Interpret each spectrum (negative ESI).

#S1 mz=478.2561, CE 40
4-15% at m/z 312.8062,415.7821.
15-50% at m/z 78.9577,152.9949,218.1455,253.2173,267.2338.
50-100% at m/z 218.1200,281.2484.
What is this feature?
Ion C22H41NO8P-, likely [M-H]- of C22H42NO8P; structure open. This scan alone may not settle the call. Estimated probability 0.74. The spectrum may be mixed. Retention 595 s.
Fragment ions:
78.9577 O3P-
152.9949 C3H6O5P-
253.2173 C16H29O2-
267.2338 C17H31O2-
281.2484 C18H33O2- (loss of C4H8NO6P)

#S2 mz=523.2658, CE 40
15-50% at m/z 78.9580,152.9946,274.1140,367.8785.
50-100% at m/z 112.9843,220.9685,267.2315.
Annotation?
Tentatively the lipid PA 21:1;O2 (C24H45O10P, [M-H]-). Estimated probability 0.52. The spectrum may be mixed. Retention 595 s.
Fragment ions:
78.9580 O3P-
152.9946 C3H6O5P-
220.9685 C2H6O10P-
267.2315 C17H31O2-

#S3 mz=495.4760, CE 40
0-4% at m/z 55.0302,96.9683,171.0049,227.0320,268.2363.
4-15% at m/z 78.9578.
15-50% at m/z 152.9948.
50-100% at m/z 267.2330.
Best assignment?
Candidate ion formulas, none certain: C32H63O3- 0.51. Top candidate: [M-H]- of C32H64O3. The spectrum may be mixed. Retention 596 s.

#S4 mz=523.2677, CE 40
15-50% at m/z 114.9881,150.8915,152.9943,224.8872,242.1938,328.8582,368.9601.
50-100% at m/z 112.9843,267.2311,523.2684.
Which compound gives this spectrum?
Ion formula C24H44O10P-; adduct and structure open. This scan alone may not settle the call. The spectrum may be mixed. Retention 596 s.

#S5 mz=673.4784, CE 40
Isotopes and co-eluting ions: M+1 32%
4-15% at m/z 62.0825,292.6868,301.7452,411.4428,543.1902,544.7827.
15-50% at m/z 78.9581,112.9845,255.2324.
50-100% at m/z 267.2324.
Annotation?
Ion C37H70O8P-, likely [M-H]- of C37H71O8P; structure open. Estimated probability 0.83. Retention 596 s.
Fragment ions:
78.9581 O3P-
255.2324 C16H31O2-
267.2324 C17H31O2-
Candidates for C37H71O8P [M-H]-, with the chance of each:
CCCCCCCC=CCCCCCCCC(=O)OC(COC(=O)CCCCCCCCCCCCCCC)COP(=O)(O)OC 0.26
CCCCCCCC=CCCCCCCCC(=O)OC(COC(=O)CCCCCCCCCCCCCC)COP(=O)(O)OCC 0.08
something else 0.66

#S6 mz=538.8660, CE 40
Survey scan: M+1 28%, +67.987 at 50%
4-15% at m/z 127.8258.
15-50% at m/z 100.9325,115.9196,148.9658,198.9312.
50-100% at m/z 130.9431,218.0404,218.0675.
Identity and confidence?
Likely inorganic or metal-containing ion. Estimated probability 0.65. Retention 596 s.

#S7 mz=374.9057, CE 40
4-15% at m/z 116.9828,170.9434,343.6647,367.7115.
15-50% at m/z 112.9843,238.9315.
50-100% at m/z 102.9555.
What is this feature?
Likely salt cluster ion: C5H5O10ClNa5-. Estimated probability 0.97. The spectrum may be mixed. Retention 596 s.

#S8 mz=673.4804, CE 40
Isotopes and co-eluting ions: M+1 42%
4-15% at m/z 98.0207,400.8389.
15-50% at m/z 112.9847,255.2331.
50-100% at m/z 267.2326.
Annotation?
Ion C37H70O8P-, likely [M-H]- of C37H71O8P; structure open. Estimated probability 0.85. Retention 597 s.
Fragment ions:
255.2331 C16H31O2-
267.2326 C17H31O2-
Candidates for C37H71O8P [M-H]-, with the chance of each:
CCCCCCCC=CCCCCCCCC(=O)OC(COC(=O)CCCCCCCCCCCCCCC)COP(=O)(O)OC 0.26
CCCCCCCC=CCCCCCCCC(=O)OC(COC(=O)CCCCCCCCCCCCCC)COP(=O)(O)OCC 0.08
something else 0.66

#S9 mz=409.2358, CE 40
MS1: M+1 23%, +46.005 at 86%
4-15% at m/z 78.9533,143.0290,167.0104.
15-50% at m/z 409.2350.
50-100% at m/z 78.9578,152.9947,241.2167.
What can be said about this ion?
Tentatively the lipid LPA 16:0 (C19H39O7P, [M-H]-). Estimated probability 0.66. Retention 597 s.
Fragment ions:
78.9578 O3P-
152.9947 C3H6O5P-
167.0104 C4H8O5P-
241.2167 C15H29O2- (loss of C4H9O5P)
409.2350 precursor

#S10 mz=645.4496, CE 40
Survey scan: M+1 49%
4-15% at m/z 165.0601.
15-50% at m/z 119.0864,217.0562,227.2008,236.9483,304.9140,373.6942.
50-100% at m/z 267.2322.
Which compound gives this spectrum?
Ion formula probably C35H66O8P-. Estimated probability 0.69. Retention 597 s.
Fragment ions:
119.0864 C9H11-
227.2008 C14H27O2-
267.2322 C17H31O2-
Candidates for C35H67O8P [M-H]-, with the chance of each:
CCCCCCCC=CCCCCCCCC(=O)OC(COC(=O)CCCCCCCCCCCCC)COP(=O)(O)OC 0.30
CCCCCCCC=CCCCCCCCC(=O)OC(COC(=O)CCCCCCCCCCCC)COP(=O)(O)OCC 0.11
something else 0.59

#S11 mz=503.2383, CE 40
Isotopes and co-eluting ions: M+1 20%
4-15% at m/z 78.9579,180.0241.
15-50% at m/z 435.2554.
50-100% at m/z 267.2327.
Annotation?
Likely the lipid LPA 18:1 (C21H41O7P, [M-H+HCOONa]-). Another ion of the same compound would help confirm this. Estimated probability 0.83. Retention 597 s.
Fragment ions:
78.9579 O3P-
267.2327 C17H31O2-

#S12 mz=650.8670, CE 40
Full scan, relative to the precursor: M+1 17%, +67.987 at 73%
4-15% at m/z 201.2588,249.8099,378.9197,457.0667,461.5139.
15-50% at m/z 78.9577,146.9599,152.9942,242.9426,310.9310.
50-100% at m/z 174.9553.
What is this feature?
Likely inorganic or metal-containing ion. Estimated probability 0.80. Retention 597 s.

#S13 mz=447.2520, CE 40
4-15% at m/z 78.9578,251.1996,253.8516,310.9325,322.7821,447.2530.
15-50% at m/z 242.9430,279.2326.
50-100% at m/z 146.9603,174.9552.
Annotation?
Ion C22H40O7P-, likely [M-H]- of C22H41O7P; structure open. Some main peaks are unassigned, so the spectrum may be mixed. The spectrum may be mixed. Retention 597 s.

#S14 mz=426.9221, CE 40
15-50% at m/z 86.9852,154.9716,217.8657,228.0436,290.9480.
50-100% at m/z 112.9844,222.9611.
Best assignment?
Likely inorganic or metal-containing ion. Estimated probability 0.80. The spectrum may be mixed. Retention 597 s.

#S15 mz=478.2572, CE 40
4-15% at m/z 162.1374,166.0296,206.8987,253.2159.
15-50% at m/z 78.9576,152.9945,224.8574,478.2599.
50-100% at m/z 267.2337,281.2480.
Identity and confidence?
Ion formula probably C22H41NO8P-. Estimated probability 0.64. The spectrum may be mixed. Retention 597 s.
Fragment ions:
78.9576 O3P-
152.9945 C3H6O5P-
253.2159 C16H29O2-
267.2337 C17H31O2-
281.2480 C18H33O2- (loss of C4H8NO6P)

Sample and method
Source: Edwardsiella tarda
Mass spectrometer: Agilent 6470A
Material: Bacterial cells
Strain: ATCC 15947
Treatment: exogenous L-arginine
Time: 5 h
Medium: M9 minimal medium
This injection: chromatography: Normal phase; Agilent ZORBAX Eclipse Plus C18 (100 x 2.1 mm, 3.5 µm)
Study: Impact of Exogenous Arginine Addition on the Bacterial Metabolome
